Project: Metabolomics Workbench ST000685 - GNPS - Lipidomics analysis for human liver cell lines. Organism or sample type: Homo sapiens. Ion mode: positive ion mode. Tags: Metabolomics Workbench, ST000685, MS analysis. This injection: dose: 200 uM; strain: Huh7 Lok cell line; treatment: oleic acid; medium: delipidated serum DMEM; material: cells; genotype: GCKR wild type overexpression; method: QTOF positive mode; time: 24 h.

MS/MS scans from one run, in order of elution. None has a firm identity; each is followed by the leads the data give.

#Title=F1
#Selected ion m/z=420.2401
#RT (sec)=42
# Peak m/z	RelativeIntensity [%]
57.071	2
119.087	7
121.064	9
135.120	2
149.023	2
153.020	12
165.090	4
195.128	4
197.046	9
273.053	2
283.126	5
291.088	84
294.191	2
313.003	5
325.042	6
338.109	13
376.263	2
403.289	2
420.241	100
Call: Likely entsufon, CC(C)(C)CC(C)(C)c1ccc(OCCOCCOCCS(=O)(=O)O)cc1 (C20H34O6S, [M+NH4]+). Likely class: Benzene and substituted derivatives. (p = 0.78).
Ranked candidates for C20H34O6S [M+NH4]+: entsufon, CC(C)(C)CC(C)(C)c1ccc(OCCOCCOCCS(=O)(=O)O)cc1: 78%; other: 22%
Peaks: 420.241 = C20H38NO6S+ (precursor); 291.088 = C12H19O6S+ from *c1ccc(OCCOCCOCCS(=O)(=O)O)cc1; 197.046 = C6H13O5S+ from *CCOCCOCCS(=O)(=O)O; 165.090 = C10H13O2+; 121.064 = C8H9O+

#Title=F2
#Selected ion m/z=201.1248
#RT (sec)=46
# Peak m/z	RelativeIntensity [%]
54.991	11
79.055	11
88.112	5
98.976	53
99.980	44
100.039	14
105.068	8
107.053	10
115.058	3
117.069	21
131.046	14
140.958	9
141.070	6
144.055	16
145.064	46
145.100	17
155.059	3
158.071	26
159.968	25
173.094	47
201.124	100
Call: Losses from the precursor: C2H4 to 173.094. By mass alone: 141.070 C11H9+, 100.039 C4H6NO2+, 88.112 C5H14N+, 79.055 C6H7+.

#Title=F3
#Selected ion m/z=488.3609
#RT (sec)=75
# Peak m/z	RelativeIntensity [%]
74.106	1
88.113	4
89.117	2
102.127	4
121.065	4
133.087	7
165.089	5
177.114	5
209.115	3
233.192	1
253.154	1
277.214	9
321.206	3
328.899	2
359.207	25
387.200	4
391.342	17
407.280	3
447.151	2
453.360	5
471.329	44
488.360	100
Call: Likely CC(C)(C)CC(C)(C)c1ccc(OCCOCCOCCOCCOCCOCCO)cc1 (C26H46O7, [M+NH4]+). (p = 0.75).
Ranked candidates for C26H46O7 [M+NH4]+: CC(C)(C)CC(C)(C)c1ccc(OCCOCCOCCOCCOCCOCCO)cc1: 75%; other: 25%
Peaks: 488.360 = C26H50NO7+ (precursor); 471.329 = C26H47O7+ (loss of NH3); 407.280 = C24H39O5+ (loss of C2H11NO2); 391.342 = C22H47O5+ (loss of C4H3NO2); 359.207 = C18H31O7+ from *c1ccc(OCCOCCOCCOCCOCCOCCO)cc1; 209.115 = C12H17O3+; 121.065 = C8H9O+

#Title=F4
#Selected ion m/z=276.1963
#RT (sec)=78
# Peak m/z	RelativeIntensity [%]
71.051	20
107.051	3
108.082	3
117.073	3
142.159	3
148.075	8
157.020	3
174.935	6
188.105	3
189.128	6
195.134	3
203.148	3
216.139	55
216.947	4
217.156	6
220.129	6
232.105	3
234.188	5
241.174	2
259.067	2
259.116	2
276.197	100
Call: Likely formula C17H25NO2 ([M+H]+, ion C17H26NO2+). (p = 0.86).
Peaks: 276.197 = C17H26NO2+ (precursor); 216.139 = C14H18NO+ (loss of C3H8O); 189.128 = C13H17O+ (loss of C4H9NO); 188.105 = C12H14NO+ (loss of C5H12O); 148.075 = C9H10NO+; 142.159 = C9H20N+; 108.082 = C7H10N+

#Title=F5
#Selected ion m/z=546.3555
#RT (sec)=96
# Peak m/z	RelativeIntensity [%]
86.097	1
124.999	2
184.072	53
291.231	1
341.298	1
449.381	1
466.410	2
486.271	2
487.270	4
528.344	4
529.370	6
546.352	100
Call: A weak lead: LPC 20:3, C28H52NO7P, [M+H]+. (p = 0.69).
Peaks: 546.352 = C28H53NO7P+ (precursor); 528.344 = C28H51NO6P+ (loss of H2O); 184.072 = C5H15NO4P+; 124.999 = C2H6O4P+

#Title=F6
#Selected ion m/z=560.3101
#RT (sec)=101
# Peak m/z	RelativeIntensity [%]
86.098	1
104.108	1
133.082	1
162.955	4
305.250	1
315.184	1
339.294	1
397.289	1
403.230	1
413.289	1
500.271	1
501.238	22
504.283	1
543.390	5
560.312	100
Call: Best ion formula, uncertain: C29H48NNaO6P+. This ion alone may not settle the call. (p = 0.83).
Peaks: 560.312 = C29H48NNaO6P+ (precursor); 501.238 = C26H39NaO6P+ (loss of C3H9N)

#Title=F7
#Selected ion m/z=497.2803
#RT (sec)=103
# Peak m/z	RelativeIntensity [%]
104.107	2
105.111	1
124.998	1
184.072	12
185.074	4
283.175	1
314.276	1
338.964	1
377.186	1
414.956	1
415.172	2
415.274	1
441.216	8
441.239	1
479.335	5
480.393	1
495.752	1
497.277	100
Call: Losses from the precursor: C4H8 to 441.216. By mass alone: 104.107 C5H14NO+. Commonly read as 104.107 (choline), though other structures fit.

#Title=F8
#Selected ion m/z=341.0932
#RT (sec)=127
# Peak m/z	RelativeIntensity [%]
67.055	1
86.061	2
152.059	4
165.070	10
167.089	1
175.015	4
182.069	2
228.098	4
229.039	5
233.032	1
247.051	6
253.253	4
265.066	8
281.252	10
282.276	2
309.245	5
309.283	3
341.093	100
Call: Likely formula C19H17O4P ([M+H]+, ion C19H18O4P+).

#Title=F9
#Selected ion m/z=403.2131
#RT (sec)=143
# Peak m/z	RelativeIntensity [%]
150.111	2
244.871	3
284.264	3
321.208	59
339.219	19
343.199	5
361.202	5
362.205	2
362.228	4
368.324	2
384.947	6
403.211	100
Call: Candidate ion formulas, none certain: C24H27N4O2+ 0.14.

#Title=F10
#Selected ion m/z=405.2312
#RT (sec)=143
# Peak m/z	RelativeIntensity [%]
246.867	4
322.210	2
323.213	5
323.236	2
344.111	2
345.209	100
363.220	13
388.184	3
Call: Losses from the precursor: C2H2O to 363.220, C2H4O2 to 345.209.

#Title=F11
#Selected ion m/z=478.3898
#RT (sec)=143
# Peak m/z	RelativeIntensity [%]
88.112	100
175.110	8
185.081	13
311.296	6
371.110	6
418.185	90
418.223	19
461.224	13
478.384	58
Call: Best ion formula, uncertain: C29H52NO4+.

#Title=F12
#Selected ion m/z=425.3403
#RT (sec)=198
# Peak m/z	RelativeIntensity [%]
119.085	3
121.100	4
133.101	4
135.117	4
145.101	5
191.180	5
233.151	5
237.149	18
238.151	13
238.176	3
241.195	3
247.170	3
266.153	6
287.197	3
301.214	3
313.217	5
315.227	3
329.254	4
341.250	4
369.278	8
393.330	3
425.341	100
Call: Losses from the precursor: C4H8 to 369.278. By mass alone: 145.101 C11H13+, 135.117 C10H15+, 133.101 C10H13+, 119.085 C9H11+.

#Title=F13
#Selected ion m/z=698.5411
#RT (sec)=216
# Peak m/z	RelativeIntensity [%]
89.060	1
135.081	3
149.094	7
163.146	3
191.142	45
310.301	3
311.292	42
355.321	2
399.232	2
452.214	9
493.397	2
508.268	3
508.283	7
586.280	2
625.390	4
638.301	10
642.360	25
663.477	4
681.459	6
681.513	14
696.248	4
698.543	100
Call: [M+NH4]+ of C36H72O11; a weak lead is CCCCCCCCCCCCCCCCCC(=O)OCCOCCOCCOCCOCCOCCOCCOCCOCCO or something close to it. (p = 0.67).
Ranked candidates for C36H72O11 [M+NH4]+: CCCCCCCCCCCCCCCCCC(=O)OCCOCCOCCOCCOCCOCCOCCOCCOCCO: 67%; other: 33%
Peaks: 698.543 = C36H76NO11+ (precursor); 681.513 = C36H73O11+ (loss of NH3); 355.321 = C22H43O3+; 311.292 = C20H39O2+; 191.142 = C13H19O+; 163.146 = C12H19+; 149.094 = C10H13O+; 135.081 = C9H11O+

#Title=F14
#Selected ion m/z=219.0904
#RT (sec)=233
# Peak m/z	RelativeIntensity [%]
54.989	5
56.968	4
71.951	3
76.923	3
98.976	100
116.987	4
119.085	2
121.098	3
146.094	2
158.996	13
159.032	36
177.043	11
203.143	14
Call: Likely metal adduct ion. (p = 0.71)

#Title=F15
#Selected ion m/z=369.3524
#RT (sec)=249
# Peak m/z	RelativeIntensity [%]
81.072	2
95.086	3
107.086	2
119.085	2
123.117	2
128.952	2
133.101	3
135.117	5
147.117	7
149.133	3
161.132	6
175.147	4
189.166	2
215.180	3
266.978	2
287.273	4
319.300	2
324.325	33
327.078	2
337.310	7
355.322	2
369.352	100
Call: Composition C27H45+; not identified further.

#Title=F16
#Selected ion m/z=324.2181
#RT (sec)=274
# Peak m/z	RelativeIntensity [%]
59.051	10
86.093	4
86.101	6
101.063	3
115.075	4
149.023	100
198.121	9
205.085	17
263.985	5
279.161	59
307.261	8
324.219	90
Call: Best ion formula, uncertain: C18H30NO4+. This spectrum alone may not be enough to confirm it. (p = 0.59).
Ranked candidates for C18H26O4 [M+NH4]+: Dipentyl phthalate, CCCCCOC(=O)c1ccccc1C(=O)OCCCCC: 21%; other: 79%
Peaks: 324.219 = C18H30NO4+ (precursor); 149.023 = C8H5O3+

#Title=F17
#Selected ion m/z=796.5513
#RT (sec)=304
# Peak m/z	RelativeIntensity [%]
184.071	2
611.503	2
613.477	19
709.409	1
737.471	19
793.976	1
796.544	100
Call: A weak lead: PC 34:2;O, C42H80NO9P, [M+Na]+. A better scan would help confirm this. (p = 0.52).
Peaks: 796.544 = C42H80NNaO9P+ (precursor); 737.471 = C39H71NaO9P+ (loss of C3H9N)

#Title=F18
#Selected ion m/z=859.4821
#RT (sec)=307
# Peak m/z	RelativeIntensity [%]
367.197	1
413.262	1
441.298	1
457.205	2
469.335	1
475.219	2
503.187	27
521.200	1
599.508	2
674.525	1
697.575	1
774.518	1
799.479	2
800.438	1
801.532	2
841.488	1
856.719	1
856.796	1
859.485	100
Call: Best ion formula, uncertain: C46H77KO10P+. This ion alone may not settle the call.

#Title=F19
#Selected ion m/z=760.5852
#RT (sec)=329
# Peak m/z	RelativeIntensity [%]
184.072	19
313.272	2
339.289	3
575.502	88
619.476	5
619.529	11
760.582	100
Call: Best ion formula, uncertain: C42H83NO8P+. (p = 0.82).
Peaks: 760.582 = C42H83NO8P+ (precursor); 619.529 = C39H71O5+; 575.502 = C37H67O4+; 184.072 = C5H15NO4P+

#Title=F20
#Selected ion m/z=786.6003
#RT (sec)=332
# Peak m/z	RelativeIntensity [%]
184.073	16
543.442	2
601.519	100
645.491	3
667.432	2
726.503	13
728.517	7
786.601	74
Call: Best ion formula, uncertain: C44H85NO8P+. (p = 0.85).
Peaks: 786.601 = C44H85NO8P+ (precursor); 728.517 = C40H75NO8P+ (loss of C4H10); 601.519 = C39H69O4+; 184.073 = C5H15NO4P+

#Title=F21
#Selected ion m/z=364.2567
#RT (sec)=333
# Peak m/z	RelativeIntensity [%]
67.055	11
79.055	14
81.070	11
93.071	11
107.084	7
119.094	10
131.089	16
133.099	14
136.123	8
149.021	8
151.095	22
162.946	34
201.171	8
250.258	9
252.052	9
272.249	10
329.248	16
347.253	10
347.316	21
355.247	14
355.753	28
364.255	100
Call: By mass alone: 81.070 C6H9+, 79.055 C6H7+, 67.055 C5H7+.

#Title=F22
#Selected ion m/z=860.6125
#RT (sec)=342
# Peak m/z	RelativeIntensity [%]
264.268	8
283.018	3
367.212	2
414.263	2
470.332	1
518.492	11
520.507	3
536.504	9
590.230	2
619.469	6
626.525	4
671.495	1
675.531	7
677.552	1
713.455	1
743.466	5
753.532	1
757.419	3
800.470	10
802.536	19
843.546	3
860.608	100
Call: Probably Hex2Cer 34:2;O2, C46H85NO13, as [M+H]+. (p = 0.76).
Peaks: 860.608 = C46H86NO13+ (precursor); 802.536 = C42H76NO13+ (loss of C4H10); 753.532 = C39H77O13+; 671.495 = C34H71O12+; 536.504 = C34H66NO3+; 520.507 = C34H66NO2+; 518.492 = C34H64NO2+; 470.332 = C22H48NO9+; 414.263 = C25H36NO4+; 367.212 = C20H31O6+; 264.268 = C18H34N+
